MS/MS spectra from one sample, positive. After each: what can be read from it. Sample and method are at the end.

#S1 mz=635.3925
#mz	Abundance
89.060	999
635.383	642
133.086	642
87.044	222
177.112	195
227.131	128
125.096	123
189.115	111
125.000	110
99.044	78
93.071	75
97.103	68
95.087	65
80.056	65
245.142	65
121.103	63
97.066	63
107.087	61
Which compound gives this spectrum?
Fragments with one fitting formula: 125.096 C8H13O+, 99.044 C5H7O2+, 89.060 C4H9O2+, 87.044 C4H7O2+. Possible markers: 89.060 (polyethylene glycol unit). Formula: undetermined. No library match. It comes off at 4.2 min.

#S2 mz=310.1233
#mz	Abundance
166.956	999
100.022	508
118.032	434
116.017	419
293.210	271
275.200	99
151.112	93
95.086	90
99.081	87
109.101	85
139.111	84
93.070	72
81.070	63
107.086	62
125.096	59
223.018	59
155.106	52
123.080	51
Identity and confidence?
Fragments with one fitting formula: 109.101 C8H13+, 107.086 C8H11+, 99.081 C6H11O+, 95.086 C7H11+, 93.070 C7H9+, 81.070 C6H9+. Formula: undetermined. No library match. It comes off at 4.2 min.

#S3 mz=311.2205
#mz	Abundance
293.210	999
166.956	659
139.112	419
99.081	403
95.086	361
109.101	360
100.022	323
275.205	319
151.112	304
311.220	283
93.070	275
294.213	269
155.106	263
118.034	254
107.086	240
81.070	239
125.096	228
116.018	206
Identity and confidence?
Ion formula probably C18H31O4+. It comes off at 4.2 min.
Assigned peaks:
  81.070: C6H9+
  93.070: C7H9+
  95.086: C7H11+
  99.081: C6H11O+
  107.086: C8H11+
  109.101: C8H13+
  125.096: C8H13O+
  139.112: C9H15O+
  151.112: C10H15O+
  155.106: C9H15O2+
  293.210: C18H29O3+ loss of H2O
  311.220: C18H31O4+ (precursor)

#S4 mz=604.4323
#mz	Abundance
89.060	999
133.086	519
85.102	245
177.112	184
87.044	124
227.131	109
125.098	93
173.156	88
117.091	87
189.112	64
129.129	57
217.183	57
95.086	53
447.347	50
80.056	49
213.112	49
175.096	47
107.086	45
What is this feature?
Fragments with one fitting formula: 95.086 C7H11+, 89.060 C4H9O2+, 87.044 C4H7O2+, 85.102 C6H13+. Possible markers: 89.060 (polyethylene glycol unit). Candidate ion formulas, none certain: C32H63NO7P+ 0.42. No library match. It comes off at 4.2 min.

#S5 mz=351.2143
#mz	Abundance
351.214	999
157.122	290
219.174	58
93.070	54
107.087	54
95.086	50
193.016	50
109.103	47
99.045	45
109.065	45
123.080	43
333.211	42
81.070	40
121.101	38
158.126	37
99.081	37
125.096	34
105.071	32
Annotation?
Fragments with one fitting formula: 121.101 C9H13+, 109.065 C7H9O+, 99.081 C6H11O+, 99.045 C5H7O2+, 95.086 C7H11+, 93.070 C7H9+, 81.070 C6H9+. Formula: undetermined. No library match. It comes off at 4.2 min.

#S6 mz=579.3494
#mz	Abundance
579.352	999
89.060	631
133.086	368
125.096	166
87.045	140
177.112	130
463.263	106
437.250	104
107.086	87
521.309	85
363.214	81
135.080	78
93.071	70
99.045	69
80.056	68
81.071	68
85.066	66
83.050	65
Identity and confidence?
Ion formula probably C32H51O9+. This scan alone may not settle the call. It comes off at 4.2 min.
Assigned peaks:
  87.045: C4H7O2+
  107.086: C8H11+
  125.096: C8H13O+
  135.080: C9H11O+
  579.352: C32H51O9+ (precursor)

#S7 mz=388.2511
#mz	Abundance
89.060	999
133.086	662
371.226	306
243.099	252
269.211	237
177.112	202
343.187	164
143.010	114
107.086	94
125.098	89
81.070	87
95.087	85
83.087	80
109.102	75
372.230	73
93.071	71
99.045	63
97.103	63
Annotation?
Ion formula probably C20H38NO4S+. It comes off at 4.2 min.
Assigned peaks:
  81.070: C6H9+
  99.045: C5H7O2+
  107.086: C8H11+
  109.102: C8H13+
  269.211: C16H29O3+
  371.226: C20H35O4S+ loss of NH3

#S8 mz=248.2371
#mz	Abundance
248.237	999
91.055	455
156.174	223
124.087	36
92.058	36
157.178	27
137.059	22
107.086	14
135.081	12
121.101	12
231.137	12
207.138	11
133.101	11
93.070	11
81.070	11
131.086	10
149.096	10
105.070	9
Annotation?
C17H30N+; most likely C17H30N as [M]+. No structure assigned. Likely class: Benzene and substituted derivatives. It comes off at 4.2 min.
Assigned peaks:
  91.055: C7H7+
  156.174: C10H22N+ loss of C7H8
  248.237: C17H30N+ (precursor)
Possible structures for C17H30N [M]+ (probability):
  Benzyl-dimethyl-octylammonium, CCCCCCCC[N+](C)(C)Cc1ccccc1 (0.20)
  something else (0.80)

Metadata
Listed for the study as a whole: Homo sapiens, environmental samples
Acquired on: Orbitrap (Q-Exactive)
Preparation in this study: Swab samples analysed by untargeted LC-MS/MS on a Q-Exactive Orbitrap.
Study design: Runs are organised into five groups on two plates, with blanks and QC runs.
Material: swab
MassIVE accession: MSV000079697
